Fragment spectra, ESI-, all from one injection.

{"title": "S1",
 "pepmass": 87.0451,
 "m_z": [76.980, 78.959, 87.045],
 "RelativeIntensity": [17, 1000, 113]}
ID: Ion formula probably C4H7O2-. Some main peaks are unassigned, so the spectrum may be mixed. The spectrum may be mixed. Eluted at 1098 s. CE 40.

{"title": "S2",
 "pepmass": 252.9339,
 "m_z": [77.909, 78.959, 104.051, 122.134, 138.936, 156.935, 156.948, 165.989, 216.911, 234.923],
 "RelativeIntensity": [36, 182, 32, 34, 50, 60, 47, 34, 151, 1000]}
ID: Likely inorganic or metal-containing ion. Confidence 0.80. Eluted at 1098 s. CE 40.

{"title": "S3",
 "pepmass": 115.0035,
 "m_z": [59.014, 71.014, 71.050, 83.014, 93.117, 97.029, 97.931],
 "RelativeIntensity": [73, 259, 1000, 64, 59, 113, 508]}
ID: Composition C4H3O4-; not identified further. The spectrum may be mixed. Eluted at 1098 s. CE 40.

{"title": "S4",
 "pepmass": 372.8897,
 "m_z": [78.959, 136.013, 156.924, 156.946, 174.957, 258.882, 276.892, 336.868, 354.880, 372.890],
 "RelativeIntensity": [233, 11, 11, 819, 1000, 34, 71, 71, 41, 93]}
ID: Likely inorganic or metal-containing ion. Confidence 0.80. The spectrum may be mixed. Eluted at 1098 s. CE 40.

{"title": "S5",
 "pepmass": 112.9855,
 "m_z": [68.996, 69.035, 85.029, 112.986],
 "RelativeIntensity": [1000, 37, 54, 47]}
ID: [M-H]- of C2HF3O2; a weak lead is Trifluoroacetic acid, O=C(O)C(F)(F)F or something close to it. Class: Carboxylic acids and derivatives. Confidence 0.52. Eluted at 1099 s. CE 40.
Peak assignments: 68.996 = CF3- | 112.986 = C2F3O2- (precursor)
Possible structures for C2HF3O2 [M-H]- (probability): Trifluoroacetic acid, O=C(O)C(F)(F)F: 0.49 | not listed: 0.51

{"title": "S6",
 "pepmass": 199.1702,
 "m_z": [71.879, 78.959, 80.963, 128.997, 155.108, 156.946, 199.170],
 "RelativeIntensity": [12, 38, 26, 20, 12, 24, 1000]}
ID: Ion C12H23O2-, likely [M-H]- of C12H24O2; structure open. Eluted at 1100 s. CE 40.

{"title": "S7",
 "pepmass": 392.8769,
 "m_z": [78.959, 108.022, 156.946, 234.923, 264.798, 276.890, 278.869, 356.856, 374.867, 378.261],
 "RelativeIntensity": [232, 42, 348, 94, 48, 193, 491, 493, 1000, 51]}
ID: Likely inorganic or metal-containing ion. Confidence 0.80. Eluted at 1100 s. CE 40.

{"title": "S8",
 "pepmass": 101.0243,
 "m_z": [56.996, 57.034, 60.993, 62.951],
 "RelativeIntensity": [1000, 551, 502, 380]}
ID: Composition C4H5O3-; not identified further. The spectrum may be mixed. Eluted at 1100 s. CE 40.

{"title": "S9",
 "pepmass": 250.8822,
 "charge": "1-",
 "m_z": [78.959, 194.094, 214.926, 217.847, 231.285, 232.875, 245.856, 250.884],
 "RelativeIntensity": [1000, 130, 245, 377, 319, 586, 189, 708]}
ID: Likely inorganic or metal-containing ion. Confidence 0.80. Eluted at 1100 s. CE 40.

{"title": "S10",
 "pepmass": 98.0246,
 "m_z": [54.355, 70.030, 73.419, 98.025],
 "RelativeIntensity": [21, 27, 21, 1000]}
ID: Composition C4H4NO2-; not identified further. A better scan would help confirm this. Eluted at 1101 s. CE 40.

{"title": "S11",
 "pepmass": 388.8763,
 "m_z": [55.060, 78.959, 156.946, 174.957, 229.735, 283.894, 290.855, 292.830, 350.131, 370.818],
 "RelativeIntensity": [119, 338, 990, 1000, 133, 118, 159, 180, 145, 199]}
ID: Likely inorganic or metal-containing ion. Confidence 0.80. Eluted at 1101 s. CE 40.

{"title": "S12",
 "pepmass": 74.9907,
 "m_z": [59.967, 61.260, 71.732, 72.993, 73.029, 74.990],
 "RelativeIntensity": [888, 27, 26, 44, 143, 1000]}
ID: Ion C2H3OS-, likely [M-H]- of C2H4OS; structure open. Confidence 0.88. The spectrum may be mixed. Eluted at 1101 s. CE 40.
Possible structures for C2H4OS [M-H]- (probability): Thioacetic acid, CC(=O)S: 0.55 | not listed: 0.45

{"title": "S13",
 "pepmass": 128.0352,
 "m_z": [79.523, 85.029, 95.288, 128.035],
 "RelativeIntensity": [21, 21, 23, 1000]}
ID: Composition C5H6NO3-; not identified further. A better scan would help confirm this. Eluted at 1101 s. CE 40.

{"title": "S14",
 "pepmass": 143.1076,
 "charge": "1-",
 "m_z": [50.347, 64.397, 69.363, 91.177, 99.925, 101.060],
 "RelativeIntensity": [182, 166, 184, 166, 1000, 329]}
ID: Ion C8H15O2-, likely [M-H]- of C8H16O2; structure open. Some main peaks are unassigned, so the spectrum may be mixed. Eluted at 1102 s. CE 40.

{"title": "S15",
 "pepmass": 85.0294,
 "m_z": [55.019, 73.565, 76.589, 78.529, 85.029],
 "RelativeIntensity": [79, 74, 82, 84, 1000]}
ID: Composition C4H5O2-; not identified further. Possibly formed in the source. Eluted at 1103 s. CE 40.

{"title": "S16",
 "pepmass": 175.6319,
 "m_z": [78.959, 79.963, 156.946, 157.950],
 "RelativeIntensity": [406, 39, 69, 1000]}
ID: Likely inorganic or metal-containing ion. Confidence 0.80. The spectrum may be mixed. Eluted at 1103 s. CE 40.

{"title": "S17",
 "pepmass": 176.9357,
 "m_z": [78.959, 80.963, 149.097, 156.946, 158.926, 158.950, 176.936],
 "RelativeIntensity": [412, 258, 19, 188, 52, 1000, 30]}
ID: Likely inorganic or metal-containing ion. Confidence 0.80. The spectrum may be mixed. Eluted at 1104 s. CE 40.

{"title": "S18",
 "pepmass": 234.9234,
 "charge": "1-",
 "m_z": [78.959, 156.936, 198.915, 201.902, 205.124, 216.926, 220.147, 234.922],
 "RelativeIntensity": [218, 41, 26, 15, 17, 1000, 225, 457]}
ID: Likely inorganic or metal-containing ion. Confidence 0.80. The spectrum may be mixed. Eluted at 1104 s. CE 40.

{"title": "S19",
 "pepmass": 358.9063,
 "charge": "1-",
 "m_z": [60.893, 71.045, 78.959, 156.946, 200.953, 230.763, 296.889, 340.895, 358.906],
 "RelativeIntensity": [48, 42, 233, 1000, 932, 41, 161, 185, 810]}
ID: Likely inorganic or metal-containing ion. Confidence 0.80. Eluted at 1105 s. CE 40.

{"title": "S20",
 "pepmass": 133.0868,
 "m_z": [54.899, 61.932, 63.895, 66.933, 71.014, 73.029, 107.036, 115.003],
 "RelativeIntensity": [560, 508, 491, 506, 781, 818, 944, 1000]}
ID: Ion formula probably C6H13O3-. Some main peaks are unassigned, so the spectrum may be mixed. Eluted at 1105 s. CE 40.

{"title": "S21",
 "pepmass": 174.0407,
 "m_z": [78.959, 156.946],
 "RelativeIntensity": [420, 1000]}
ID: Ion formula probably C6H8NO5-. Some main peaks are unassigned, so the spectrum may be mixed. The spectrum may be mixed. Eluted at 1106 s. CE 40.

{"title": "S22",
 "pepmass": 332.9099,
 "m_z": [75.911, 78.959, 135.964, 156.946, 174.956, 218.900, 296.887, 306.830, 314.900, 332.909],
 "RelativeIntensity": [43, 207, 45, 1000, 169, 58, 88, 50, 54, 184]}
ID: Likely inorganic or metal-containing ion. Confidence 0.80. Eluted at 1106 s. CE 40.

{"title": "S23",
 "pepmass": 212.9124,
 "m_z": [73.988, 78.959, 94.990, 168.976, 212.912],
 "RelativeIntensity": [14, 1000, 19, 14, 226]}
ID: Likely inorganic or metal-containing ion. Confidence 0.65. Eluted at 1106 s. CE 40.

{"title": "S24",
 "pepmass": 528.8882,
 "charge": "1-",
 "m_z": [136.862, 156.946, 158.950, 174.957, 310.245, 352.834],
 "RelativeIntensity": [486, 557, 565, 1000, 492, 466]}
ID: Likely inorganic or metal-containing ion. Confidence 0.65. Eluted at 1107 s. CE 40.

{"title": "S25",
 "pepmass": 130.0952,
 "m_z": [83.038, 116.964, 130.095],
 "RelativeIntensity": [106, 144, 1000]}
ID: Ion formula probably C7H13O2-. What was isolated is the M+1 isotope of that ion. Eluted at 1107 s. CE 40.

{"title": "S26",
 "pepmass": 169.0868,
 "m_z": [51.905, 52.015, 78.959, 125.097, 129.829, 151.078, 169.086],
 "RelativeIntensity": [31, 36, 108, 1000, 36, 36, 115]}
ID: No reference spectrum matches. Candidate ion formulas, none certain: C9H13O3-, score 0.86. Losses from the precursor: CO2 to 125.097. Eluted at 1107 s. CE 40.

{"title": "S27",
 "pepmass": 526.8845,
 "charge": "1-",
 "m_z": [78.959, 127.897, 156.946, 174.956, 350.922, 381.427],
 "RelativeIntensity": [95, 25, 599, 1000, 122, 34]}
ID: Likely inorganic or metal-containing ion. Confidence 0.80. Eluted at 1108 s. CE 40.

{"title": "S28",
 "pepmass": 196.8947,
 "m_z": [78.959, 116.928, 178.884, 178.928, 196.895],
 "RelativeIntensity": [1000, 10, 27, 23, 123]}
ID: Likely inorganic or metal-containing ion. Confidence 0.80. The spectrum may be mixed. Eluted at 1109 s. CE 40.

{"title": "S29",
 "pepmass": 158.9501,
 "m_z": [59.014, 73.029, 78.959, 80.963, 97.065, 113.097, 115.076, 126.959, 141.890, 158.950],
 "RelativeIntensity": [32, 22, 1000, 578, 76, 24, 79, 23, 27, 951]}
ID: Likely inorganic or metal-containing ion. Confidence 0.80. The spectrum may be mixed. Eluted at 1110 s. CE 40.

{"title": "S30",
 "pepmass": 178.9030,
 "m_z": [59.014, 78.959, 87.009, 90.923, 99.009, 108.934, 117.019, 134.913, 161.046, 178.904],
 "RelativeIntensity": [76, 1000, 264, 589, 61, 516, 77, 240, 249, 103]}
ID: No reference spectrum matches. No formula scored well. The spectrum may be mixed. Eluted at 1110 s. CE 40.

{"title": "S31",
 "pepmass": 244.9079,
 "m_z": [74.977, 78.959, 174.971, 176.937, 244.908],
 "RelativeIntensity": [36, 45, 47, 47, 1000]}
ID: Ion formula probably C8Cl3N2O-. Eluted at 1110 s. CE 40.

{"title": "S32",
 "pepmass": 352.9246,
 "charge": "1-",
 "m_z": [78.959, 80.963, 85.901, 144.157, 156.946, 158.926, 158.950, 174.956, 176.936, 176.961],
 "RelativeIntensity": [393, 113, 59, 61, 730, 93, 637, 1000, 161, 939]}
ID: Likely inorganic or metal-containing ion. Confidence 0.80. Eluted at 1111 s. CE 40.

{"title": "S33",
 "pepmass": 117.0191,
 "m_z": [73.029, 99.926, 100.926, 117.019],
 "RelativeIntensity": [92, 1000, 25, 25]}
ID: Composition C4H5O4-; not identified further. The spectrum may be mixed. Eluted at 1112 s. CE 40.

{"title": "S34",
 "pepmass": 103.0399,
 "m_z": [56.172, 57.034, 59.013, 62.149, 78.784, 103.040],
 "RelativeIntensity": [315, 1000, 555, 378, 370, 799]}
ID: Composition C4H7O3-; not identified further. Confidence 1.00. Eluted at 1114 s. CE 40.
Peak assignments: 57.034 = C3H5O- | 59.013 = C2H3O2- | 103.040 = C4H7O3- (precursor)

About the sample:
MS platform: Thermo Q Exactive HF-X Orbitrap
Method: data-dependent MS/MS, negative mode
Run type: pooled QC
Sample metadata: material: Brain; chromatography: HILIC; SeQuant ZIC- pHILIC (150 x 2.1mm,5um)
Study: Balancing brain metabolic states during sickness and recovery sleep
